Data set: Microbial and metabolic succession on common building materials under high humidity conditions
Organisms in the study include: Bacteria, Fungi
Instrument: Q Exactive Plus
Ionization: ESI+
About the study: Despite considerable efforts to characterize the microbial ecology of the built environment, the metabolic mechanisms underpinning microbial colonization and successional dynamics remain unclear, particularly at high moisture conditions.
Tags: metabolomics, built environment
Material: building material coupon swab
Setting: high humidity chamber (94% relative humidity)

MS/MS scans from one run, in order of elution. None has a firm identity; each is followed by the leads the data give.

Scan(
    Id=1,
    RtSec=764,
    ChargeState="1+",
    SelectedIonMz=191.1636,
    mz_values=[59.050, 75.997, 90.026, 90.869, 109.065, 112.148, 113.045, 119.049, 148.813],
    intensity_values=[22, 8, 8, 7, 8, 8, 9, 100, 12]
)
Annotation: Tentative composition C10H23O3+. The call may need more than this one scan. Much of the strong signal is not assigned to this ion.

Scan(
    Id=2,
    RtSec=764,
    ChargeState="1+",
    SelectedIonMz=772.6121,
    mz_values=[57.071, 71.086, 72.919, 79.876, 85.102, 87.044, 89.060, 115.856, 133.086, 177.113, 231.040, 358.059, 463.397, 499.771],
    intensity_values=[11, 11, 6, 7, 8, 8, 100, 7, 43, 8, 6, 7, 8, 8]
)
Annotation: [M+NH4]+ of C40H82O12; a weak lead is CCCCCCCCCCCCCCCCCCOCCOCCOCCOCCOCCOCCOCCOCCOCCOCCOCCO or something close to it. Class: Organooxygen compounds.
Chance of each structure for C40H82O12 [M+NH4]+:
- 53% CCCCCCCCCCCCCCCCCCOCCOCCOCCOCCOCCOCCOCCOCCOCCOCCOCCO
- 47% none of these
Fragment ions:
- 57.071 = C4H9+
- 71.086 = C5H11+
- 85.102 = C6H13+
- 87.044 = C4H7O2+
- 89.060 = C4H9O2+
- 133.086 = C6H13O3+
- 177.113 = C8H17O4+
- 463.397 = C26H55O6+

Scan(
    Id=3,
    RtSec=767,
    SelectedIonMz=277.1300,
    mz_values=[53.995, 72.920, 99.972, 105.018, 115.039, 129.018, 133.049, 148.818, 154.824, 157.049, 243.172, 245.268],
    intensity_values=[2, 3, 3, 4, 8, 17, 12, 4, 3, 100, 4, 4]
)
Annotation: Fragments with one fitting formula: 129.018 C5H5O4+, 115.039 C5H7O3+. No formula scored well. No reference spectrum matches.

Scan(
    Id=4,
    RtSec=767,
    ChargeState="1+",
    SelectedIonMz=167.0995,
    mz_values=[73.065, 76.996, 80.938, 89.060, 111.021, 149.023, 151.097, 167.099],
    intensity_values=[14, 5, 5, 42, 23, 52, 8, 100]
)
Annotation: No formula scored well. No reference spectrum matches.

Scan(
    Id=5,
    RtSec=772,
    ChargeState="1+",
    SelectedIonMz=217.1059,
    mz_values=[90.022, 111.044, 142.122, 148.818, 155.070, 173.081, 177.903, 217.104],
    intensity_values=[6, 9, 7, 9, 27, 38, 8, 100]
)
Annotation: Fragments with one fitting formula: 155.070 C8H11O3+, 111.044 C6H7O2+. No formula scored well. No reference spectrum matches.

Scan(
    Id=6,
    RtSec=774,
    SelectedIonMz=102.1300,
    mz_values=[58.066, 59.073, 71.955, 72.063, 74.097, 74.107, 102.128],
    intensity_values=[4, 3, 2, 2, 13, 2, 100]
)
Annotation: Likely formula C6H15N ([M+H]+, ion C6H16N+). Class: Organonitrogen compounds.
Chance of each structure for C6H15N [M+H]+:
- 32% Triethylamine, CCN(CC)CC
- 23% hexylamine, CCCCCCN
- 45% none of these
Fragment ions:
- 58.066 = C3H8N+ loss of C3H8
- 74.097 = C4H12N+ loss of C2H4
- 102.128 = precursor

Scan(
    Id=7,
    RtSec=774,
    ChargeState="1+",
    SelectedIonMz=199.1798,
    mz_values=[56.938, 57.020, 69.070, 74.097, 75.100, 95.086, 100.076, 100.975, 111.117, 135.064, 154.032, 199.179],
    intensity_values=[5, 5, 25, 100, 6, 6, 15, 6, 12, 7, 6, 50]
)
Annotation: Likely formula C11H22N2O ([M+H]+, ion C11H23N2O+). Class: Organic carbonic acids and derivatives.
Chance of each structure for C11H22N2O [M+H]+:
- 21% 3-cyclohexyl-1,1-diethylurea, CCN(CC)C(=O)NC1CCCCC1
- 79% none of these
Fragment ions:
- 69.070 = C5H9+
- 74.097 = C4H12N+
- 95.086 = C7H11+
- 100.076 = C5H10NO+ loss of C6H13N
- 111.117 = C8H15+ loss of C3H8N2O
- 199.179 = precursor

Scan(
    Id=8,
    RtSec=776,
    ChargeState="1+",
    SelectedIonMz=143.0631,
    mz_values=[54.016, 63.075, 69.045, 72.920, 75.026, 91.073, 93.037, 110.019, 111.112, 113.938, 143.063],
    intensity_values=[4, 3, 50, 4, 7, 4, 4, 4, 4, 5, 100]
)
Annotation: Likely formula C6H10N2S ([M+H]+, ion C6H11N2S+). Class: Azoles. This scan alone may not settle the call.
Chance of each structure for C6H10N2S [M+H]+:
- 43% 3-imidazol-1-ylpropane-1-thiol, SCCCn1ccnc1
- 4% 1-imidazol-1-ylpropane-2-thiol, CC(S)Cn1ccnc1
- 53% none of these
Fragment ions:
- 69.045 = C3H5N2+ loss of C3H6S
- 75.026 = C3H7S+ loss of C3H4N2
- 143.063 = precursor
